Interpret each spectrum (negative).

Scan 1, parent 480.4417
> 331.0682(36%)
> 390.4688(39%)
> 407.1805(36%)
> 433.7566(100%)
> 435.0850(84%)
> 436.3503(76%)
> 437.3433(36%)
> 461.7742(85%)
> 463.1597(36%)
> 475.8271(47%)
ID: Ion formula probably C30H58NO3-. Much of the strong signal is not assigned to this ion. The spectrum may be mixed. Observed at 53.7 min. Energy setting: 35.

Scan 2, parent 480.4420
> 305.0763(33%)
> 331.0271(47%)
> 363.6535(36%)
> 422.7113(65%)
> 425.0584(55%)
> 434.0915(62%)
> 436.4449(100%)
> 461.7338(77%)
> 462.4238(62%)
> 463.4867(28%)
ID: Ion formula probably C30H58NO3-. Much of the strong signal is not assigned to this ion. The spectrum may be mixed. Observed at 57.4 min. Energy setting: 35.

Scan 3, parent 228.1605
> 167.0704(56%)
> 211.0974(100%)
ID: Ion formula probably C12H22NO3-. Much of the strong signal is not assigned to this ion. Observed at 57.8 min. Energy setting: 35.

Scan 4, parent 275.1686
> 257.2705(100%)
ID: Ion formula probably C14H27O3S-. This scan alone may not settle the call. Much of the strong signal is not assigned to this ion. Observed at 60.8 min. Energy setting: 35.

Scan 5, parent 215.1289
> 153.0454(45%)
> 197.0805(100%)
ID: Ion formula C11H19O4-; adduct and structure open. Much of the strong signal is not assigned to this ion. Observed at 61.0 min. Energy setting: 35.

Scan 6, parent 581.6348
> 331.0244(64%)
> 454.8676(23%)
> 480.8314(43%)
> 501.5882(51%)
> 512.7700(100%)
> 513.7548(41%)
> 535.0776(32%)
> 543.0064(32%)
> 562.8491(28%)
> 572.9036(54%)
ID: Likely inorganic or metal-containing ion. Confidence 0.65. The spectrum may be mixed. Observed at 62.0 min. Energy setting: 35.

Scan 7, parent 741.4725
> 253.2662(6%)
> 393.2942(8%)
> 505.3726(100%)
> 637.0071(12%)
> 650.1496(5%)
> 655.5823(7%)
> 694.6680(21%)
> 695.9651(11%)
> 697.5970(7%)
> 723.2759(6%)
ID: Ranked ion formulas (unconfirmed): C40H70O10P-, score 0.11. Observed at 62.0 min. Energy setting: 35.

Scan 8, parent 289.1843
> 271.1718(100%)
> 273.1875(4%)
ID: Ion formula probably C15H29O3S-. This scan alone may not settle the call. Observed at 63.9 min. Energy setting: 35.

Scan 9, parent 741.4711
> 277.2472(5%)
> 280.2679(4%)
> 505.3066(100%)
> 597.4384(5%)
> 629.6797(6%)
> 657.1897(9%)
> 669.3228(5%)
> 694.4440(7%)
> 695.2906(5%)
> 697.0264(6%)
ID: Ion formula probably C40H70O10P-. Observed at 64.4 min. Energy setting: 35.

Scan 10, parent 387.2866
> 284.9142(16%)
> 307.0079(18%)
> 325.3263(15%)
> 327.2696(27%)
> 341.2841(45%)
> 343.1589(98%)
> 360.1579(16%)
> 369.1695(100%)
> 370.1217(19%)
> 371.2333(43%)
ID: Ion formula probably C20H39N2O5-. Much of the strong signal is not assigned to this ion. Observed at 65.2 min. Energy setting: 35.

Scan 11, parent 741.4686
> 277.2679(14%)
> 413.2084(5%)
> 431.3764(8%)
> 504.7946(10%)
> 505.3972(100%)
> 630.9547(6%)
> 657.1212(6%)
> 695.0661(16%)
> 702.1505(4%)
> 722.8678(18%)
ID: Ranked ion formulas (unconfirmed): C42H65N2O9-, score 0.15. Observed at 65.4 min. Energy setting: 35.

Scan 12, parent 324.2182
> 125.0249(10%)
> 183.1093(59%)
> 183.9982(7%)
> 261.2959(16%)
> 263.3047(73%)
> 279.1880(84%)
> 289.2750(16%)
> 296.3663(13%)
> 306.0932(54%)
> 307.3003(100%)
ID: Ion formula probably C18H30NO4-. Much of the strong signal is not assigned to this ion. Observed at 65.9 min. Energy setting: 35.

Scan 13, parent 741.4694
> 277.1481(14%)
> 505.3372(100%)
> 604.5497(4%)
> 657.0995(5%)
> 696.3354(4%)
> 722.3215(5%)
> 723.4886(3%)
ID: Ranked ion formulas (unconfirmed): C42H65N2O9-, score 0.17. Observed at 66.5 min. Energy setting: 35.

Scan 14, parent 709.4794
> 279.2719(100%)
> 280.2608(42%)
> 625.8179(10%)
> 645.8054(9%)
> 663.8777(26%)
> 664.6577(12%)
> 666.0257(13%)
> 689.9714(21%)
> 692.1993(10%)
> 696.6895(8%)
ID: Ion formula probably C40H70O8P-. This scan alone may not settle the call. Observed at 66.6 min. Energy setting: 35.

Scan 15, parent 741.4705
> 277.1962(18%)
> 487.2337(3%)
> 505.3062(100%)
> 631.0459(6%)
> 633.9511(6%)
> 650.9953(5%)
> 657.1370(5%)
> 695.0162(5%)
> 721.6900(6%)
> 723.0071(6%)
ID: Ion formula probably C40H70O10P-. Observed at 66.9 min. Energy setting: 35.

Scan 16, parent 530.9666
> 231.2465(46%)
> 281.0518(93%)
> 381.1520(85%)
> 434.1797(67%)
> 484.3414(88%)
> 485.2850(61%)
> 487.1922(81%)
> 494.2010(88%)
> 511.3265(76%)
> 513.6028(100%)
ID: Ion formula probably C14H12O20P-. Much of the strong signal is not assigned to this ion. Observed at 67.0 min. Energy setting: 35.

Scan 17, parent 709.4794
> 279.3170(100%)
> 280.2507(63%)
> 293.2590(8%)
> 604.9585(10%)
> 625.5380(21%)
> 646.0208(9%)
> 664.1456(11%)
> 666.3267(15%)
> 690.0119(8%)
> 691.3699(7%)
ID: Ion formula probably C40H70O8P-. This scan alone may not settle the call. Much of the strong signal is not assigned to this ion. Observed at 68.2 min. Energy setting: 35.

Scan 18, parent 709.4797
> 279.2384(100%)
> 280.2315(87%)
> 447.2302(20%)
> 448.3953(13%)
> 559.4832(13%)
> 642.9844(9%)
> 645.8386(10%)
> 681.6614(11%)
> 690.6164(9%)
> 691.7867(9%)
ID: Ion formula probably C40H70O8P-. Much of the strong signal is not assigned to this ion. Observed at 69.1 min. Energy setting: 35.

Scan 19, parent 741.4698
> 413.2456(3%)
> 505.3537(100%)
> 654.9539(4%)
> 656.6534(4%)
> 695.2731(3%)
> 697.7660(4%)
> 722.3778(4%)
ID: Ranked ion formulas (unconfirmed): C42H65N2O9-, score 0.27; C40H70O10P-, score 0.24. Observed at 69.3 min. Energy setting: 35.

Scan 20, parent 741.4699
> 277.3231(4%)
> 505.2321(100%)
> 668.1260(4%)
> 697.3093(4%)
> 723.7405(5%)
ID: Ranked ion formulas (unconfirmed): C42H65N2O9-, score 0.11. Observed at 69.8 min. Energy setting: 35.

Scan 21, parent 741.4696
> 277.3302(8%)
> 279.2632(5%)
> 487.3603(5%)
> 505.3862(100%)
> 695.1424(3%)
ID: Ranked ion formulas (unconfirmed): C42H65N2O9-, score 0.19. Observed at 70.6 min. Energy setting: 35.

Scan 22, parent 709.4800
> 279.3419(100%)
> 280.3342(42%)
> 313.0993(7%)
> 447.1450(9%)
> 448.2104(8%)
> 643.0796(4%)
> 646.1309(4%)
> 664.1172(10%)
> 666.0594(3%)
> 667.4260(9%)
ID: Ion formula probably C40H70O8P-. This scan alone may not settle the call. Much of the strong signal is not assigned to this ion. Observed at 70.7 min. Energy setting: 35.

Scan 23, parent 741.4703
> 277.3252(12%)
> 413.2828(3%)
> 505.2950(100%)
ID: Ranked ion formulas (unconfirmed): C42H65N2O9-, score 0.12. Observed at 72.1 min. Energy setting: 35.

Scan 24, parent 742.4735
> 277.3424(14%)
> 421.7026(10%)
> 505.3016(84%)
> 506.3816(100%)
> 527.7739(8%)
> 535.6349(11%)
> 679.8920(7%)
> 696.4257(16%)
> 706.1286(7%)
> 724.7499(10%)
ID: Ranked ion formulas (unconfirmed): C39H68NO12-, score 0.21. Observed at 72.3 min. Energy setting: 35.

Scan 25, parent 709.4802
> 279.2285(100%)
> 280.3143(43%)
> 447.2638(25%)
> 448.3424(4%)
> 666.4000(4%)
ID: Ranked ion formulas (unconfirmed): C42H65N2O7-, score 0.35. Observed at 75.5 min. Energy setting: 35.

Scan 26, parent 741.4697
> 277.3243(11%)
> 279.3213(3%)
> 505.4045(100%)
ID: Ranked ion formulas (unconfirmed): C40H70O10P-, score 0.34; C42H65N2O9-, score 0.13. Observed at 75.7 min. Energy setting: 35.

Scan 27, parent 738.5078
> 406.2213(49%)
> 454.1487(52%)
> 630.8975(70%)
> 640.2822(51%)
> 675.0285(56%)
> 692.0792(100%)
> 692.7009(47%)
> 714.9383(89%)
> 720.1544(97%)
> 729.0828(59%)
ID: Ion formula probably C41H73NO8P-. Much of the strong signal is not assigned to this ion. Observed at 76.3 min. Energy setting: 35.

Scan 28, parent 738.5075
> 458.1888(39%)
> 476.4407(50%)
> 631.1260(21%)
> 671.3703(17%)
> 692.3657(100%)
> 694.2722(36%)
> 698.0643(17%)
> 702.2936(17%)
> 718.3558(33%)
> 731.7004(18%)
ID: Ion formula probably C41H73NO8P-. Much of the strong signal is not assigned to this ion. Observed at 76.8 min. Energy setting: 35.

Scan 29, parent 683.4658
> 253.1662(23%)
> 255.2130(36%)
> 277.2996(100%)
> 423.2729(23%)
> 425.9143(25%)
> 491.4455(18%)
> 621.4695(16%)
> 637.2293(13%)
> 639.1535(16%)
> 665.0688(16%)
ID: Ion formula probably C38H68O8P-. This scan alone may not settle the call. Much of the strong signal is not assigned to this ion. Observed at 76.9 min. Energy setting: 35.

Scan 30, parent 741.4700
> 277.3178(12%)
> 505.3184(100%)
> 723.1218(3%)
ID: Ranked ion formulas (unconfirmed): C42H65N2O9-, score 0.18. Observed at 77.5 min. Energy setting: 35.

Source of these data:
MS platform: LTQ-FT (Thermo Fisher Scientific)
This injection: blank injection
Study: LC-MS analysis of parsley
